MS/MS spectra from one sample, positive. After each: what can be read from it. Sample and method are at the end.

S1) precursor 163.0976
81.0452 = 250 C4H5N2+, 82.0530 = 209,
105.0338 = 1000, 106.0370 = 87,
113.9638 = 122, 122.0714 = 640 C6H8N3+,
123.0792 = 229, 136.0868 = 218 C7H10N3+,
140.0817 = 84, 163.0975 = 623 precursor
Interpretation: Composition C8H11N4+; not identified further. Confidence 1.00. It comes off at 361 s.

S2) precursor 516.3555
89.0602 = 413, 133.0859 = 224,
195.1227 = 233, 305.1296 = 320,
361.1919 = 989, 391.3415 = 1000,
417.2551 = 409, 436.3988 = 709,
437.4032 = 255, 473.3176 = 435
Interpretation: Tentative composition C24H54NO8S+. The call may need more than this one scan. It comes off at 362 s.

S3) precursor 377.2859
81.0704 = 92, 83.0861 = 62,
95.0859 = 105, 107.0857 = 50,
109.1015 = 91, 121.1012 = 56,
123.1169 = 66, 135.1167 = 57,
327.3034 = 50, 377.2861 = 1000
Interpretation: Small ions: 135.1167 C10H15+, 123.1169 C9H15+, 109.1015 C8H13+, 107.0857 C8H11+, 95.0859 C7H11+, 83.0861 C6H11+, 81.0704 C6H9+. It comes off at 363 s.

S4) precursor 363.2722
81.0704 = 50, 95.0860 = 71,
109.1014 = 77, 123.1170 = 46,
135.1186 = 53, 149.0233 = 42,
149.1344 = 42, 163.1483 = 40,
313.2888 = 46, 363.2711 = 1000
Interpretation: Small ions: 163.1483 C12H19+, 123.1170 C9H15+, 109.1014 C8H13+, 95.0860 C7H11+, 81.0704 C6H9+. It comes off at 355 s.

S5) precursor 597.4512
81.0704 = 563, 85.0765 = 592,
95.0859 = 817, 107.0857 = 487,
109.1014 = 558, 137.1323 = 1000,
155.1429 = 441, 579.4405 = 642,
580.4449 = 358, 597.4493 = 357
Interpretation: Precursor loses H2O to 579.4405. Small ions: 137.1323 C10H17+, 109.1014 C8H13+, 107.0857 C8H11+, 95.0859 C7H11+, 85.0765 C4H9N2+, 81.0704 C6H9+. It comes off at 363 s.

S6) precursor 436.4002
85.1017 = 219 C6H13+, 89.0602 = 1000,
95.0859 = 98 C7H11+, 109.1013 = 86 C8H13+,
133.0859 = 533, 177.1122 = 124,
195.1224 = 191 C8H19O5+, 239.1485 = 305,
391.3419 = 175 C22H47O5+, 421.3521 = 227
Interpretation: Ion C24H54NO5+, likely [M+NH4]+ of C24H50O5; structure open. Confidence 0.81. It comes off at 362 s.
Ranked candidates for C24H50O5 [M+NH4]+: 2-[2-[2-(2-hexadecoxyethoxy)ethoxy]ethoxy]ethanol, CCCCCCCCCCCCCCCCOCCOCCOCCOCCO: 50%; other: 50%

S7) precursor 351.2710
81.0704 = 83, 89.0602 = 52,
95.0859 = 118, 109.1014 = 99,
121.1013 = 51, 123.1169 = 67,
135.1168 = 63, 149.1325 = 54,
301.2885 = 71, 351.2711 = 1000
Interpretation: Small ions: 149.1325 C11H17+, 135.1168 C10H15+, 123.1169 C9H15+, 109.1014 C8H13+, 95.0859 C7H11+, 89.0602 C4H9O2+, 81.0704 C6H9+. Possible markers: 89.0602 (polyethylene glycol unit). It comes off at 356 s.

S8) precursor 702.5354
81.0705 = 207 C6H9+, 85.1016 = 257 C6H13+,
87.0445 = 169 C4H7O2+, 89.0602 = 1000 C4H9O2+,
95.0859 = 233 C7H11+, 107.0858 = 219 C8H11+,
109.1014 = 209 C8H13+, 133.0859 = 656,
177.1120 = 231 C8H17O4+, 295.0090 = 177
Interpretation: Tentative composition C35H76NO12+. Confidence 0.58. It comes off at 355 s.
Ranked candidates for C35H72O12 [M+NH4]+: CCCCCCCCCCCCCOCCOCCOCCOCCOCCOCCOCCOCCOCCOCCOCCO: 10%; other: 90%

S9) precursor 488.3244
85.1016 = 159 C6H13+, 89.0602 = 1000 C4H9O2+,
90.0633 = 46, 107.0705 = 80 C4H11O3+,
133.0859 = 455, 151.0964 = 67 C6H15O4+,
177.1119 = 115 C8H17O4+, 195.1225 = 421 C8H19O5+,
391.3412 = 953 C22H47O5+, 392.3446 = 273
Interpretation: Likely CCCCCCCCCCCCCCOCCOCCOCCOCCOS(=O)(=O)O or a close isomer (C22H46O8S, [M+NH4]+). Class: Organic sulfuric acids and derivatives. Confidence 0.74. It comes off at 362 s.
Ranked candidates for C22H46O8S [M+NH4]+: CCCCCCCCCCCCCCOCCOCCOCCOCCOS(=O)(=O)O: 74%; other: 26%

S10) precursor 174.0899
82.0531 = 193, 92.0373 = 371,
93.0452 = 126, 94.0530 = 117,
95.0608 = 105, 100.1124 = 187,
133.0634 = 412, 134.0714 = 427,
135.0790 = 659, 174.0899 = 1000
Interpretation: Small ions: 95.0608 C5H7N2+. It comes off at 357 s.

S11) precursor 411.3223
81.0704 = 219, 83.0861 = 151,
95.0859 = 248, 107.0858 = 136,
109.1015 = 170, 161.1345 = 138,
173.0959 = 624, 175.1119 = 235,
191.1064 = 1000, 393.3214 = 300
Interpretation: Small ions: 109.1015 C8H13+, 107.0858 C8H11+, 95.0859 C7H11+, 83.0861 C6H11+, 81.0704 C6H9+. Candidate ion formulas, none certain: C23H43N2O4+ (85% of fragment height); C26H44NaO2+ (73% of fragment height). It comes off at 357 s.

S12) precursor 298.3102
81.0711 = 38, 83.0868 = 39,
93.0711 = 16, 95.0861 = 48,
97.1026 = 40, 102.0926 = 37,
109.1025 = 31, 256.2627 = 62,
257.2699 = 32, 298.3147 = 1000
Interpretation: Precursor loses C3H6 to 256.2627. Small ions: 95.0861 C7H11+. It comes off at 361 s.

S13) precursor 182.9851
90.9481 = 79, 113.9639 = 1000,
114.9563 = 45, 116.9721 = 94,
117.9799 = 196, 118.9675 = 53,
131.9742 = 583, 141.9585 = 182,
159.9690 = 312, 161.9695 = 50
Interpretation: Reads as inorganic or metal-containing ion. Confidence 0.80. It comes off at 359 s.

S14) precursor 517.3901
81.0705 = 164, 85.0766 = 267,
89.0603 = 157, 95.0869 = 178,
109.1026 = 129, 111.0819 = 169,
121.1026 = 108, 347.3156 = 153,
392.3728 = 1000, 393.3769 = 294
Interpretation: Small ions: 89.0603 C4H9O2+, 85.0766 C4H9N2+, 81.0705 C6H9+. Possible markers: 89.0603 (polyethylene glycol unit). It comes off at 359 s.

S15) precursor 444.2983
85.1017 = 181 C6H13+, 89.0602 = 1000 C4H9O2+,
95.0859 = 129 C7H11+, 123.0805 = 154,
133.0859 = 332, 151.0963 = 974 C6H15O4+,
347.3151 = 794 C20H43O4+, 348.3184 = 232,
409.3454 = 116, 427.3565 = 361
Interpretation: Tentatively 2-[2-(2-tetradecoxyethoxy)ethoxy]ethyl hydrogen sulfate, CCCCCCCCCCCCCCOCCOCCOCCOS(=O)(=O)O or a related isomer (C20H42O7S, [M+NH4]+). Confidence 0.57. It comes off at 359 s.
Ranked candidates for C20H42O7S [M+NH4]+: 2-[2-(2-tetradecoxyethoxy)ethoxy]ethyl hydrogen sulfate, CCCCCCCCCCCCCCOCCOCCOCCOS(=O)(=O)O: 57%; other: 43%

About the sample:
Source given for the study: drinking fountain
Instrument: Q Exactive
Preparation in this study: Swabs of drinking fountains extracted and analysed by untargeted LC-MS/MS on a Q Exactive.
Setting: public drinking fountain
Material: drinking fountain swab
Project: Wide MS Course Human Habitat Group 5
